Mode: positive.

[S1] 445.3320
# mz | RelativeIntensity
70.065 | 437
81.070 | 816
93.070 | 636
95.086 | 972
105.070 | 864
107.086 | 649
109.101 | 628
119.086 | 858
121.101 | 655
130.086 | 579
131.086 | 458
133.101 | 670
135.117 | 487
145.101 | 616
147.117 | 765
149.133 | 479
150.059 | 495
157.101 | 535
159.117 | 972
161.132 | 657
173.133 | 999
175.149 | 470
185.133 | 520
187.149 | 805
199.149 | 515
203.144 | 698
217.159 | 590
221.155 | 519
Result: Fragments with one fitting formula: 173.133 C13H17+, 161.132 C12H17+, 159.117 C12H15+, 157.101 C12H13+, 149.133 C11H17+, 147.117 C11H15+, 145.101 C11H13+, 135.117 C10H15+, 133.101 C10H13+, 131.086 C10H11+, 121.101 C9H13+, 119.086 C9H11+, 109.101 C8H13+, 107.086 C8H11+, 105.070 C8H9+, 95.086 C7H11+, 93.070 C7H9+, 81.070 C6H9+, 70.065 C4H8N+. Possible markers: 70.065 (proline immonium). RT = 3.4 min

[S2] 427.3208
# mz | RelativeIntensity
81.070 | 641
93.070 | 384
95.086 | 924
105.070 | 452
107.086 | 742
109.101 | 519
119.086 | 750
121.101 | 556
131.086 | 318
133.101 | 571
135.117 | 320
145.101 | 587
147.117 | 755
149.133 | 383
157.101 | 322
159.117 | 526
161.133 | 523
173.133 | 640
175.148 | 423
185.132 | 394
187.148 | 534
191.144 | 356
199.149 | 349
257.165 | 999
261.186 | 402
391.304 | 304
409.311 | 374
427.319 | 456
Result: Mass differences fit H2O to 409.311. Fragments with one fitting formula: 173.133 C13H17+, 161.133 C12H17+, 159.117 C12H15+, 157.101 C12H13+, 149.133 C11H17+, 147.117 C11H15+, 145.101 C11H13+, 135.117 C10H15+, 133.101 C10H13+, 131.086 C10H11+, 121.101 C9H13+, 119.086 C9H11+, 109.101 C8H13+, 107.086 C8H11+, 105.070 C8H9+, 95.086 C7H11+, 93.070 C7H9+, 81.070 C6H9+. RT = 3.5 min

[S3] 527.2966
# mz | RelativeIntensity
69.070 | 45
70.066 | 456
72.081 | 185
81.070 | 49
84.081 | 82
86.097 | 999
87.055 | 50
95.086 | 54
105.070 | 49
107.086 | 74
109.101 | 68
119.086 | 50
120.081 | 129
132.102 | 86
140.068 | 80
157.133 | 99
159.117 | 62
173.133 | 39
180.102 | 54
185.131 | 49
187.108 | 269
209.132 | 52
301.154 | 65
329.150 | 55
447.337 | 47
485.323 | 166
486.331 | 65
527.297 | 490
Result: Fragments with one fitting formula: 159.117 C12H15+, 109.101 C8H13+, 107.086 C8H11+, 95.086 C7H11+, 86.097 C5H12N+, 84.081 C5H10N+, 72.081 C4H10N+, 70.066 C4H8N+. Possible markers: 86.097 (leucine or isoleucine immonium), 70.066 (proline immonium). RT = 3.5 min

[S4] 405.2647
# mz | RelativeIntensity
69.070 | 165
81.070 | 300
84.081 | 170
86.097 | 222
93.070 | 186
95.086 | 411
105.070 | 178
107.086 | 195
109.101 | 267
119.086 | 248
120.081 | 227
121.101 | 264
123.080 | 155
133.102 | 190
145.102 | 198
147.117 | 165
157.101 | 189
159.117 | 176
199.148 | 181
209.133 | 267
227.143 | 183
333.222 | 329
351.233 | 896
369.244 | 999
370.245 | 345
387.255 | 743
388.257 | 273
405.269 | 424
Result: Mass differences fit H2O to 387.255, 2 H2O to 369.244, 3 H2O to 351.233. Fragments with one fitting formula: 159.117 C12H15+, 157.101 C12H13+, 147.117 C11H15+, 145.102 C11H13+, 133.102 C10H13+, 121.101 C9H13+, 119.086 C9H11+, 109.101 C8H13+, 107.086 C8H11+, 105.070 C8H9+, 95.086 C7H11+, 93.070 C7H9+, 86.097 C5H12N+, 84.081 C5H10N+, 81.070 C6H9+, 69.070 C5H9+. Possible markers: 86.097 (leucine or isoleucine immonium), 84.081 (lysine or pipecolate immonium). RT = 3.5 min

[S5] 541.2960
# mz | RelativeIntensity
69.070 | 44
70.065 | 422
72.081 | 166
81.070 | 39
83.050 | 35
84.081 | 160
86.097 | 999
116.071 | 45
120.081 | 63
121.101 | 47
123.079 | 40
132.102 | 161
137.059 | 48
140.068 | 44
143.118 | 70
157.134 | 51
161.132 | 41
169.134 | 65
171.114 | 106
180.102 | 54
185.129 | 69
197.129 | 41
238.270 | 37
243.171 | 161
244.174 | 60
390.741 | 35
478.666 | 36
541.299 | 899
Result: Fragments with one fitting formula: 86.097 C5H12N+, 84.081 C5H10N+, 72.081 C4H10N+, 70.065 C4H8N+. Possible markers: 86.097 (leucine or isoleucine immonium), 84.081 (lysine or pipecolate immonium), 70.065 (proline immonium). Tentative formulas, best first: C27H45N2O7S+ 0.14. RT = 3.5 min

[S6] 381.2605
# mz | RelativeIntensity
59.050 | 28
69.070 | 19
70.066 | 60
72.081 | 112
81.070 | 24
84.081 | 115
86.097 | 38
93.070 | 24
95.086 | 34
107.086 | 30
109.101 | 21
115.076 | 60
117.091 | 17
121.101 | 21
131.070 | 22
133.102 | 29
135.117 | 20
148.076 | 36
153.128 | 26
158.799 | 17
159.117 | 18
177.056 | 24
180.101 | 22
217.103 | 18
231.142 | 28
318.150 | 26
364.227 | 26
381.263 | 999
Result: Fragments with one fitting formula: 159.117 C12H15+, 135.117 C10H15+, 133.102 C10H13+, 121.101 C9H13+, 109.101 C8H13+, 107.086 C8H11+, 95.086 C7H11+, 93.070 C7H9+, 86.097 C5H12N+, 84.081 C5H10N+, 81.070 C6H9+, 72.081 C4H10N+, 70.066 C4H8N+, 69.070 C5H9+, 59.050 C3H7O+. Possible markers: 86.097 (leucine or isoleucine immonium), 84.081 (lysine or pipecolate immonium), 70.066 (proline immonium). RT = 3.5 min

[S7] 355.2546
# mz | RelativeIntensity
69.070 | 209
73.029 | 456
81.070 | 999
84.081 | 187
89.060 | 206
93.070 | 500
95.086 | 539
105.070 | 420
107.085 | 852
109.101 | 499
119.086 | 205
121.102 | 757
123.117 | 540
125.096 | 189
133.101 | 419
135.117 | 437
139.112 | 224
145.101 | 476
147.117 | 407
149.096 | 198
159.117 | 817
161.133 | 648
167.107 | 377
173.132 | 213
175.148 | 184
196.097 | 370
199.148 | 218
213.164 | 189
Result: Fragments with one fitting formula: 147.117 C11H15+, 145.101 C11H13+, 135.117 C10H15+, 133.101 C10H13+, 123.117 C9H15+, 121.102 C9H13+, 119.086 C9H11+, 109.101 C8H13+, 107.085 C8H11+, 105.070 C8H9+, 95.086 C7H11+, 93.070 C7H9+, 89.060 C4H9O2+, 84.081 C5H10N+, 81.070 C6H9+, 73.029 C3H5O2+, 69.070 C5H9+. Possible markers: 89.060 (polyethylene glycol unit), 84.081 (lysine or pipecolate immonium). RT = 3.5 min

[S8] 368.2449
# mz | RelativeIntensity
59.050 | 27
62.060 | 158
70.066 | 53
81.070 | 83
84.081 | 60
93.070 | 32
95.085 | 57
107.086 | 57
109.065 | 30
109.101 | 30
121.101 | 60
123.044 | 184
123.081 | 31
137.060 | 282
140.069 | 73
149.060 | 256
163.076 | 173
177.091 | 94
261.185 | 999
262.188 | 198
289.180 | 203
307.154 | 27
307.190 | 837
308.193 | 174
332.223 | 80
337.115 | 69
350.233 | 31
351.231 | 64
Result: Tentative formulas, best first: C20H34NO5+ 0.69. Under C20H34NO5+: main product ions: 332.223 C20H30NO3+, 307.190 C18H27O4+, 289.180 C18H25O3+, 261.185 C17H25O2+, 177.091 C11H13O2+, 163.076 C10H11O2+, 149.060 C9H9O2+, 137.060 C8H9O2+, 123.044 C7H7O2+, 121.101 C9H13+, 107.086 C8H11+, 95.085 C7H11+, 84.081 C5H10N+, 81.070 C6H9+, 70.066 C4H8N+, 62.060 C2H8NO+. RT = 3.5 min

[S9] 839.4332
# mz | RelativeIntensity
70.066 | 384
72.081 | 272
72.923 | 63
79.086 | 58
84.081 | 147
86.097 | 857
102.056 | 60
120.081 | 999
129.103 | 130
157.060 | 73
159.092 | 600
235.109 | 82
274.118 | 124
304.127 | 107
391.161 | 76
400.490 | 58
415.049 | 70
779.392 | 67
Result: Fragments with one fitting formula: 159.092 C10H11N2+, 102.056 C4H8NO2+, 86.097 C5H12N+, 84.081 C5H10N+, 72.081 C4H10N+, 70.066 C4H8N+. Possible markers: 159.092 (tryptophan immonium), 86.097 (leucine or isoleucine immonium), 70.066 (proline immonium). RT = 3.5 min

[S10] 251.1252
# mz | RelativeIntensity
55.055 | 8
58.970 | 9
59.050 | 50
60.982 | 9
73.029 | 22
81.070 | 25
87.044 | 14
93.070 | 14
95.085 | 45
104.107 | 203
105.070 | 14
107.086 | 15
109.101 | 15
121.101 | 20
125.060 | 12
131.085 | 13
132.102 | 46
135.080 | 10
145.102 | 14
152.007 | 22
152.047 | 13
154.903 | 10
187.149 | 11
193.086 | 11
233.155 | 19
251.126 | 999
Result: Composition C12H20NaO4+; not identified further. A better scan would help confirm this. RT = 3.5 min

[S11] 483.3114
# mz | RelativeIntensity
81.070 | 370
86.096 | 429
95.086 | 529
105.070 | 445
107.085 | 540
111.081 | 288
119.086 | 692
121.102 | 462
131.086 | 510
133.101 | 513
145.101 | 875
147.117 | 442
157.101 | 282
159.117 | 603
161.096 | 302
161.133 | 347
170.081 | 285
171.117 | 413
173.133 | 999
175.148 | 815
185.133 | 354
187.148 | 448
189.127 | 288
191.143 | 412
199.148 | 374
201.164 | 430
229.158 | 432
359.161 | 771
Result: Fragments with one fitting formula: 173.133 C13H17+, 171.117 C13H15+, 161.133 C12H17+, 159.117 C12H15+, 157.101 C12H13+, 147.117 C11H15+, 145.101 C11H13+, 133.101 C10H13+, 131.086 C10H11+, 121.102 C9H13+, 119.086 C9H11+, 107.085 C8H11+, 105.070 C8H9+, 95.086 C7H11+, 86.096 C5H12N+, 81.070 C6H9+. Possible markers: 86.096 (leucine or isoleucine immonium). RT = 3.5 min

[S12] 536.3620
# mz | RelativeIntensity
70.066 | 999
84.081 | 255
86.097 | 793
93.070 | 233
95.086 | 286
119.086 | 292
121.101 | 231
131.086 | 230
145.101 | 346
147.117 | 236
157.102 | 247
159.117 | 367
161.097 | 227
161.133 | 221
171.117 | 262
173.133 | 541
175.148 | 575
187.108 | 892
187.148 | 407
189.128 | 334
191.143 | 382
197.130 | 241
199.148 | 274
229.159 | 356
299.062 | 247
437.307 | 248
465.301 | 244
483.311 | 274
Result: Fragments with one fitting formula: 173.133 C13H17+, 171.117 C13H15+, 161.133 C12H17+, 159.117 C12H15+, 157.102 C12H13+, 147.117 C11H15+, 145.101 C11H13+, 131.086 C10H11+, 121.101 C9H13+, 119.086 C9H11+, 95.086 C7H11+, 93.070 C7H9+, 86.097 C5H12N+, 84.081 C5H10N+, 70.066 C4H8N+. Possible markers: 86.097 (leucine or isoleucine immonium), 84.081 (lysine or pipecolate immonium), 70.066 (proline immonium). RT = 3.5 min

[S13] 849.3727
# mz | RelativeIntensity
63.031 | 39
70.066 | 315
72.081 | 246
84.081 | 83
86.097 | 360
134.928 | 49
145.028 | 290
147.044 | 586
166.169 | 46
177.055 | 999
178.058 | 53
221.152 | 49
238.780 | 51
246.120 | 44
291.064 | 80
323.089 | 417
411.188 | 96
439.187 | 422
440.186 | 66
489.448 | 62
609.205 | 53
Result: Fragments with one fitting formula: 86.097 C5H12N+, 84.081 C5H10N+, 72.081 C4H10N+, 70.066 C4H8N+. Possible markers: 86.097 (leucine or isoleucine immonium), 70.066 (proline immonium). RT = 3.5 min

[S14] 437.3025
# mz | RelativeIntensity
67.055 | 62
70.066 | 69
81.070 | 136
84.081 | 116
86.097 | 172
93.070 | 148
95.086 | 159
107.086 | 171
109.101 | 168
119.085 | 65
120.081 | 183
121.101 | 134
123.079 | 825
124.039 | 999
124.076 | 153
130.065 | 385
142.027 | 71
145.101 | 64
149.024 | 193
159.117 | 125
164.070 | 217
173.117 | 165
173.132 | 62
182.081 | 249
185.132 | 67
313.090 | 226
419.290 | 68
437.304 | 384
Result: Tentative composition C24H41N2O5+. RT = 3.5 min.
Assigned peaks: 437.304 = C24H41N2O5+ (precursor); 419.290 = C24H39N2O4+ (H2O lost); 185.132 = C14H17+; 182.081 = C9H12NO3+; 173.132 = C13H17+; 173.117 = C9H17O3+; 164.070 = C9H10NO2+; 159.117 = C12H15+; 149.024 = C8H5O3+; 145.101 = C11H13+; 130.065 = C9H8N+; 124.076 = C7H10NO+; 124.039 = C6H6NO2+; 121.101 = C9H13+; 119.085 = C9H11+; 109.101 = C8H13+; 107.086 = C8H11+; 95.086 = C7H11+; 93.070 = C7H9+; 86.097 = C5H12N+; 84.081 = C5H10N+; 81.070 = C6H9+; 70.066 = C4H8N+; 67.055 = C5H7+

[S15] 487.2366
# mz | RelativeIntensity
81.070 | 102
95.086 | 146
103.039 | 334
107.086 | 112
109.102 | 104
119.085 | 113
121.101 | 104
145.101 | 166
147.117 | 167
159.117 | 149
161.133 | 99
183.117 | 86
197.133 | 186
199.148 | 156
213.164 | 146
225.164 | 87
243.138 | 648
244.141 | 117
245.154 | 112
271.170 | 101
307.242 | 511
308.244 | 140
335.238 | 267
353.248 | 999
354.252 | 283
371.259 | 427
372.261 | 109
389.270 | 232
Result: Ion C24H39O8S+, likely [M+H]+ of C24H38O8S; structure open. Likely class: Steroids and steroid derivatives. RT = 3.5 min.
Assigned peaks: 389.270 = C24H37O4+ (H2O4S lost); 307.242 = C23H31+; 271.170 = C18H23O2+; 245.154 = C16H21O2+; 243.138 = C16H19O2+; 225.164 = C17H21+; 213.164 = C16H21+; 199.148 = C15H19+; 197.133 = C15H17+; 183.117 = C14H15+; 161.133 = C12H17+; 159.117 = C12H15+; 147.117 = C11H15+; 145.101 = C11H13+; 121.101 = C9H13+; 119.085 = C9H11+; 109.102 = C8H13+; 107.086 = C8H11+; 103.039 = C4H7O3+; 95.086 = C7H11+; 81.070 = C6H9+

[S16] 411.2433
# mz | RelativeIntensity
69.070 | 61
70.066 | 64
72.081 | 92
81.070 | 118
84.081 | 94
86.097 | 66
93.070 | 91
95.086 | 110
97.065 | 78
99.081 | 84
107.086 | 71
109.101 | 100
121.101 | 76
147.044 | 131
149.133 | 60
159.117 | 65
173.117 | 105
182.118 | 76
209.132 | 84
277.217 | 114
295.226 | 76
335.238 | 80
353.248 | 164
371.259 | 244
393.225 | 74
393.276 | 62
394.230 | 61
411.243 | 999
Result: Fragments with one fitting formula: 159.117 C12H15+, 149.133 C11H17+, 121.101 C9H13+, 109.101 C8H13+, 107.086 C8H11+, 95.086 C7H11+, 93.070 C7H9+, 86.097 C5H12N+, 84.081 C5H10N+, 81.070 C6H9+, 72.081 C4H10N+, 70.066 C4H8N+, 69.070 C5H9+. Possible markers: 86.097 (leucine or isoleucine immonium), 84.081 (lysine or pipecolate immonium), 70.066 (proline immonium). RT = 3.5 min

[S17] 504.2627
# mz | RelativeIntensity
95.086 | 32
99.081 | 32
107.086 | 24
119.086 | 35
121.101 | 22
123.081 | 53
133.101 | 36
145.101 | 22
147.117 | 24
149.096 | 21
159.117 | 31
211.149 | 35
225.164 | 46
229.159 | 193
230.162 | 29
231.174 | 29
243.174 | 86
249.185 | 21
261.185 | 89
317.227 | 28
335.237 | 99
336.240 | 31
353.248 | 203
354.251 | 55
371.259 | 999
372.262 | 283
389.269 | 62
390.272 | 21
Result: Composition C24H42NO8S+; not identified further. RT = 3.6 min

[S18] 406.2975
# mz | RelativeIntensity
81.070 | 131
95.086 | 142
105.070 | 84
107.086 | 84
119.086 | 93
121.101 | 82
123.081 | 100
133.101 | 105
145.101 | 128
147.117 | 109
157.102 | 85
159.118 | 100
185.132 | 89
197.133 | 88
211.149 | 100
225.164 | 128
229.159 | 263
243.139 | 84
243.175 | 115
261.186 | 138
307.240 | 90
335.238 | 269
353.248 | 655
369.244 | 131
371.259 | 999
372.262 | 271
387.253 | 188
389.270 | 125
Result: Ion C24H40NO4+, likely [M+NH4]+ of C24H36O4; structure open. Likely class: Steroids and steroid derivatives. A better scan would help confirm this. RT = 3.6 min.
Assigned peaks: 389.270 = C24H37O4+ (NH3 lost); 371.259 = C24H35O3+ (H2O + NH3 lost); 353.248 = C24H33O2+ (2 H2O + NH3 lost); 335.238 = C24H31O+ (H9NO3 lost); 261.186 = C17H25O2+; 243.175 = C17H23O+; 229.159 = C16H21O+; 211.149 = C16H19+; 197.133 = C15H17+; 185.132 = C14H17+; 159.118 = C12H15+; 157.102 = C12H13+; 147.117 = C11H15+; 145.101 = C11H13+; 133.101 = C10H13+; 123.081 = C8H11O+; 121.101 = C9H13+; 119.086 = C9H11+; 107.086 = C8H11+; 105.070 = C8H9+; 95.086 = C7H11+; 81.070 = C6H9+
Ranked candidates for C24H36O4 [M+NH4]+: 3,12-Diketocholanic acid, CC(CCC(=O)O)C1CCC2C3CCC4CC(=O)CCC4(C)C3CC(=O)C12C 39%; 3,6-Diketocholanic acid, CC(CCC(=O)O)C1CCC2C3CC(=O)C4CC(=O)CCC4(C)C3CCC12C 5%; not listed 56%

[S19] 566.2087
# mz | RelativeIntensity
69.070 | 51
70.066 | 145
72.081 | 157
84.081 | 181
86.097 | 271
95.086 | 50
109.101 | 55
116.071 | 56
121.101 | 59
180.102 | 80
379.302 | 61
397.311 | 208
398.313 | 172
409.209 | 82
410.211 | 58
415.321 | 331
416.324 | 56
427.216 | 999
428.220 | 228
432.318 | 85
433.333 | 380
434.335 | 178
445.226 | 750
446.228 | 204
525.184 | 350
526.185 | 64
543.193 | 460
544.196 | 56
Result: Fragments with one fitting formula: 121.101 C9H13+, 116.071 C5H10NO2+, 109.101 C8H13+, 86.097 C5H12N+, 84.081 C5H10N+, 72.081 C4H10N+, 70.066 C4H8N+, 69.070 C5H9+. Possible markers: 86.097 (leucine or isoleucine immonium), 84.081 (lysine or pipecolate immonium). RT = 3.6 min

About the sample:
Organism: Mus musculus
Mass spectrometer: Q Exactive
Sample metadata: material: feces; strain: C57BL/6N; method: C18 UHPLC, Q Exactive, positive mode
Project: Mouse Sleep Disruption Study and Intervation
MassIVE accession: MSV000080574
